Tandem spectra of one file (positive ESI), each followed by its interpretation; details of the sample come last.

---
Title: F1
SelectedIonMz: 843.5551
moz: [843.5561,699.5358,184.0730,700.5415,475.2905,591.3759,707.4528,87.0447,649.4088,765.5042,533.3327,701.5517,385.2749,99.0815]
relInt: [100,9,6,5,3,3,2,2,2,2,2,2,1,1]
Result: By mass alone: 87.0447 C4H7O2+. Formula: undetermined. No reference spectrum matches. Elutes at 646 s.

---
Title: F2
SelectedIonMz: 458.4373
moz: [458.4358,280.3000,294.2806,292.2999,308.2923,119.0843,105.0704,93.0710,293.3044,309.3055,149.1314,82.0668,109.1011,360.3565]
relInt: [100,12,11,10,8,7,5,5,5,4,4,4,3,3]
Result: Ion formula C31H56NO+; adduct and structure open. Elutes at 652 s.

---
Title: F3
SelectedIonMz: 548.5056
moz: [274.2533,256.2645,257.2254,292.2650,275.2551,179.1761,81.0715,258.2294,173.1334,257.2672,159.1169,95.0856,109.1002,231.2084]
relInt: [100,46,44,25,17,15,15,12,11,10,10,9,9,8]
assignment: ["C19H32N+","C16H34NO+",null,"C19H34NO+",null,null,null,null,"C13H17+",null,"C12H15+","C7H11+",null,null]
Result: Ion formula C35H66NO3+; adduct and structure open. Likely class: Sphingolipids. This scan alone may not settle the call. Elutes at 654 s.

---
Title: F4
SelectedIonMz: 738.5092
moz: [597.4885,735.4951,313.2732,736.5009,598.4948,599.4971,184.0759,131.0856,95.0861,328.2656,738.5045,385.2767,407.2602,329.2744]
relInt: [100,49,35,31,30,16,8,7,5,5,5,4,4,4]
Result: Ion formula C41H73NO8P+; adduct and structure open. Elutes at 656 s.

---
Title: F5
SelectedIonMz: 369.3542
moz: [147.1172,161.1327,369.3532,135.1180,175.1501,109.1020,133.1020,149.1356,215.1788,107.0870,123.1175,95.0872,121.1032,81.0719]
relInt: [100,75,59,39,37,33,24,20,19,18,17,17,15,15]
assignment: ["C11H15+","C12H17+","C27H45+ (precursor)","C10H15+",null,"C8H13+","C10H13+",null,null,null,"C9H15+",null,null,null]
Result: Tentatively 5beta-cholestane-3alpha,7alpha-diol, CC(C)CCCC(C)C1CCC2C3C(O)CC4CC(O)CCC4(C)C3CCC12C or a related isomer (C27H48O2, [M+H-2H2O]+). Likely class: Steroids and steroid derivatives. This scan alone may not settle the call. Elutes at 661 s.
Candidates for C27H48O2 [M+H-2H2O]+, with the chance of each: 5-beta-cholestan-3-beta,6-beta-diol, CC(C)CCCC(C)C1CCC2C3CC(O)C4CC(O)CCC4(C)C3CCC12C 11% | CC(C)CCCC(C)C1CCC2C3CCC4CC(O)CC(O)C4(C)C3CCC12C 5% | 5beta-cholestane-3alpha,7alpha-diol, CC(C)CCCC(C)C1CCC2C3C(O)CC4CC(O)CCC4(C)C3CCC12C 5% | 5alpha-Hydroxycholesterol, CC(C)CCCC(C)C1CCC2C3CCC4(O)CC(O)CCC4(C)C3CCC12C 4% | not listed 75%

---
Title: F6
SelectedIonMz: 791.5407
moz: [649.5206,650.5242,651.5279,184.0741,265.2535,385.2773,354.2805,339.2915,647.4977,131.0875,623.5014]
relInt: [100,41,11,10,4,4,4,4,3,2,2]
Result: Tentative composition C45H77NO8P+. What was isolated is the M+1 isotope of that ion. Elutes at 664 s.

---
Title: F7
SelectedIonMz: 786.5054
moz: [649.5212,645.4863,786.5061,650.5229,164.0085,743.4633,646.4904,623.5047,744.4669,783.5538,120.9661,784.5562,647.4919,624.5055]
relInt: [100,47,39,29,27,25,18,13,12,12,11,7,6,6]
assignment: [null,"C41H66NaO4+","C43H74NNaO8P+ (precursor)",null,"C2H8NNaO4P+","C41H69NaO8P+",null,null,null,null,null,null,null,null]
Result: Tentative composition C43H74NNaO8P+. Likely class: Glycerophospholipids. Elutes at 667 s.

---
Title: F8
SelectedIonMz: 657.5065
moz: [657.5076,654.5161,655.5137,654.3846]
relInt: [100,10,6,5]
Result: Tentative composition C39H70NaO6+. This scan alone may not settle the call. Elutes at 680 s.

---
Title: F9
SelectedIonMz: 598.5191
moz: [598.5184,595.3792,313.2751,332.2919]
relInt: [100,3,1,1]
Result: Ion formula C37H69NNaO3+; adduct and structure open. Another ion of the same compound would help confirm this. Elutes at 688 s.

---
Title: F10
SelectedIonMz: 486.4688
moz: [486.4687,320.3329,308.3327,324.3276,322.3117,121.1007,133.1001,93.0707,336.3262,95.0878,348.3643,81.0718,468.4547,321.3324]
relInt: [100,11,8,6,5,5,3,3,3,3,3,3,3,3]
assignment: ["C33H60NO+ (precursor)","C22H42N+","C21H42N+","C21H42NO+","C21H40NO+","C9H13+",null,"C7H9+","C22H42NO+",null,"C24H46N+",null,null,null]
Result: Tentative composition C33H60NO+. This scan alone may not settle the call. Elutes at 690 s.
Candidates for C33H59NO [M+H]+, with the chance of each: CC(CCCCCCCN)CCCC(C)C1CCC2C3CC=C4CC(O)CCC4(C)C3CCC12C 7% | CC(C)CCCC(C)C1CCC2C3CC=C4CC(O)(CCCCCCN)CCC4(C)C3CCC12C 7% | CC(C)CCCC(C)C1CCC2C3CCC4CC(OCN5CCCCC5)CCC4(C)C3CCC12C 7% | CC(C)CCCC(C)C1CCC2C3CCC4=CC(NCCCCCCO)CCC4(C)C3CCC12C 7% | CCCCNCCOC1CCC2(C)C(=CCC3C2CCC2(C)C(C(C)CCCC(C)C)CCC32)C1 6% | not listed 66%

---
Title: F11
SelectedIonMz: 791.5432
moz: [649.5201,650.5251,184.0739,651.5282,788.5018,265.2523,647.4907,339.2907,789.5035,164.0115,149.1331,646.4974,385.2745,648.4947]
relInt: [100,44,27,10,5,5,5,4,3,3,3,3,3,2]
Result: Ion formula C45H77NO8P+; adduct and structure open. Likely class: Glycerophospholipids. What was isolated is the M+1 isotope of that ion. Elutes at 697 s.

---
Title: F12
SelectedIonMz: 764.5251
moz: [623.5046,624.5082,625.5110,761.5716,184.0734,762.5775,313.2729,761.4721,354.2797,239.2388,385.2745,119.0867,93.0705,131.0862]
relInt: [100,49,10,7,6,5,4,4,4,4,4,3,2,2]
assignment: ["C41H67O4+",null,null,null,null,null,null,null,"C24H36NO+",null,null,null,null,null]
Result: Ion formula C43H75NO8P+; adduct and structure open. Likely class: Glycerophospholipids. This scan alone may not settle the call. Elutes at 698 s.

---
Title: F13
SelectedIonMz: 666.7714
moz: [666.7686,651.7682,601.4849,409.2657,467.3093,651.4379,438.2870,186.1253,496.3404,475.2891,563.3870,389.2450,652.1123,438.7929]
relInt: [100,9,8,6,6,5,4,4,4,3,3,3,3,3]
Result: Likely inorganic or metal-containing ion. This scan alone may not settle the call. Elutes at 703 s.

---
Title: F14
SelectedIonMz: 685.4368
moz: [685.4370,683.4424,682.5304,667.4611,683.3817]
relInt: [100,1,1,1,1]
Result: Ion formula C42H63NaO4P+; adduct and structure open. Another ion of the same compound would help confirm this. Elutes at 706 s.

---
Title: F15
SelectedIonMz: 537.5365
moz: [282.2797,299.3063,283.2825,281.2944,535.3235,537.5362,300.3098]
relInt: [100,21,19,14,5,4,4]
assignment: ["C18H36NO+","C18H39N2O+",null,null,null,"C34H69N2O2+ (precursor)",null]
Result: Tentatively N-[2-(hexadecanoylamino)ethyl]hexadecanamide, CCCCCCCCCCCCCCCC(=O)NCCNC(=O)CCCCCCCCCCCCCCC or a related isomer (C34H68N2O2, [M+H]+). Likely class: Fatty Acyls. Elutes at 719 s.
Candidates for C34H68N2O2 [M+H]+, with the chance of each: N-[2-(hexadecanoylamino)ethyl]hexadecanamide, CCCCCCCCCCCCCCCC(=O)NCCNC(=O)CCCCCCCCCCCCCCC 68% | not listed 32%

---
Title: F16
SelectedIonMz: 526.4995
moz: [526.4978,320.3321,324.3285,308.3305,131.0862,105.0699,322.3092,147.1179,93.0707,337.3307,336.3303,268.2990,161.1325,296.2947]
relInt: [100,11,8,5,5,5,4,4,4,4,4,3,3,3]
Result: Tentative composition C36H64NO+. Elutes at 720 s.

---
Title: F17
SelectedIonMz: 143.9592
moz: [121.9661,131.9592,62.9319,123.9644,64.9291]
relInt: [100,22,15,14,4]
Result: Likely inorganic or metal-containing ion. Elutes at 726 s.

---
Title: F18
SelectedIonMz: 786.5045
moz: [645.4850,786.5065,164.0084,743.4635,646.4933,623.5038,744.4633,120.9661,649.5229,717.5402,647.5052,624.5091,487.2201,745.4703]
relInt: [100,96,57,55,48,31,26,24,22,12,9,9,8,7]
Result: Ion formula C43H74NNaO8P+; adduct and structure open. Elutes at 734 s.

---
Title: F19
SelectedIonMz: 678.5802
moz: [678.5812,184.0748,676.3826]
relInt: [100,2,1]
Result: Tentative composition C38H81NO6P+. Likely class: Glycerophospholipids. This scan alone may not settle the call. Elutes at 734 s.

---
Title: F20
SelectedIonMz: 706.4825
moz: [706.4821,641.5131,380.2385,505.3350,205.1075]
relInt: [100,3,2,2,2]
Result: Tentative composition C40H69NO7P+. This scan alone may not settle the call. Elutes at 739 s.

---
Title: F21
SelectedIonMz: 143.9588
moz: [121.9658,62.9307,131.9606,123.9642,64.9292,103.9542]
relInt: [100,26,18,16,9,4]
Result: Likely inorganic or metal-containing ion. Elutes at 749 s.

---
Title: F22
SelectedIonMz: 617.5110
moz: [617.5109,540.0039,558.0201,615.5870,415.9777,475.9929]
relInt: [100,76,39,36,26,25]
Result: Likely inorganic or metal-containing ion. This scan alone may not settle the call. Elutes at 761 s.

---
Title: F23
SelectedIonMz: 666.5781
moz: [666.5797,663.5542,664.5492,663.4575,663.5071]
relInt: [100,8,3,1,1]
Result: Likely inorganic or metal-containing ion. Elutes at 763 s.

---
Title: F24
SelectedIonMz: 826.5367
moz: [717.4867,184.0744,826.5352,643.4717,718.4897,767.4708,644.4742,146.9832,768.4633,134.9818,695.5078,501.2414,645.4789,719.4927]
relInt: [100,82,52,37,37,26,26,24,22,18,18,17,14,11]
assignment: [null,null,"C46H78NNaO8P+ (precursor)",null,null,null,null,null,null,"CH5NaO4P+","C43H70NO4P+•","C28H38O6P+",null,null]
Result: A weak lead: PC 38:7, C46H78NO8P, [M+Na]+. Another ion of the same compound would help confirm this. Elutes at 777 s.

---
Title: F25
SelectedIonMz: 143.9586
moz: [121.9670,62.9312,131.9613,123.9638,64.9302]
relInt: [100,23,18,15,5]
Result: Likely inorganic or metal-containing ion. Elutes at 780 s.

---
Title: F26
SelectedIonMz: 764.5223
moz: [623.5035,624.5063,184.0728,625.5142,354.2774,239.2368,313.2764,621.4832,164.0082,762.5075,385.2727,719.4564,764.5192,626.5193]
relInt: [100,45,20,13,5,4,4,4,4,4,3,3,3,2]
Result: Ion formula C43H75NO8P+; adduct and structure open. Elutes at 785 s.

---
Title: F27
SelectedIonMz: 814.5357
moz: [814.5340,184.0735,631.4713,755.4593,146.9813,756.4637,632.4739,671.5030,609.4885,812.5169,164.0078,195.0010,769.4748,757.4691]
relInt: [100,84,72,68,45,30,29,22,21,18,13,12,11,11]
assignment: ["C45H78NNaO8P+ (precursor)",null,null,null,"C2H5NaO4P+",null,null,null,null,null,"C2H8NNaO4P+",null,null,null]
Result: Tentative composition C45H78NNaO8P+. Likely class: Glycerophospholipids. Elutes at 785 s.

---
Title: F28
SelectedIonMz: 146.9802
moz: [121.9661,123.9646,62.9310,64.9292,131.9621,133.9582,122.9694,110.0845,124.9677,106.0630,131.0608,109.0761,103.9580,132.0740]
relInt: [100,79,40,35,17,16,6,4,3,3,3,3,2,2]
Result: Likely inorganic or metal-containing ion. Elutes at 790 s.

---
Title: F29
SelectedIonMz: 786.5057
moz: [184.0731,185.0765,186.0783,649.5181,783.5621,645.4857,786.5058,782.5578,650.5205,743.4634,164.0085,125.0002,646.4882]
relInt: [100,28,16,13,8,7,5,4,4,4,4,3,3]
assignment: [null,null,null,"C41H70NaO4+",null,null,"C43H74NNaO8P+ (precursor)",null,null,null,null,null,null]
Result: Ion formula C43H74NNaO8P+; adduct and structure open. Likely class: Glycerophospholipids. This scan alone may not settle the call. Elutes at 792 s.

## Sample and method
Source given for the study: food metagenome
Instrument: maXis
Method: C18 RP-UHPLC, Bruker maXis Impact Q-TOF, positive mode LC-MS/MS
Material: food and beverage
Extract: ethanol
Dataset: Global Foodomics dataset 3500
Keywords: food
